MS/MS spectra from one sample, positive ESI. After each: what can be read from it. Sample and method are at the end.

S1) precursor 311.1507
137.0598	44	C8H9O2+ (C8H14O4 lost)
167.0711	19	C9H11O3+ (C7H12O3 lost)
205.1228	19	C13H17O2+ (C3H6O4 lost)
233.1171	51	C14H17O3+ (C2H6O3 lost)
247.1337	21	C15H19O3+ (CH2O2 + H2O lost)
251.1289	36	C14H19O4+ (C2H4O2 lost)
257.1167	19	C16H17O3+ (3 H2O lost)
275.1291	29	C16H19O4+ (2 H2O lost)
276.1318	37
293.1483	100
Interpretation: Best ion formula, uncertain: C16H23O6+. It comes off at 24 s.

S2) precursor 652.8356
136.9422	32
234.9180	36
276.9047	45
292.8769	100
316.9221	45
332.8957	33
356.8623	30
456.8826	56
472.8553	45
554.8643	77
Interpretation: Likely inorganic or metal-containing ion. It comes off at 28 s.

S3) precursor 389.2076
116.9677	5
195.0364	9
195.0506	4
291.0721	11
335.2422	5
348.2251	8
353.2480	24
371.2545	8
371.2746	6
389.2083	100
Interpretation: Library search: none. Formula: undetermined. It comes off at 31 s.

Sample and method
Study organism: Homo sapiens/Rattus norvegicus
Study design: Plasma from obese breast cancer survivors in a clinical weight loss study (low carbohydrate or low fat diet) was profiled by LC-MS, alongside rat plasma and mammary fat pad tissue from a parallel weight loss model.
Method: QTOF positive mode
Dataset: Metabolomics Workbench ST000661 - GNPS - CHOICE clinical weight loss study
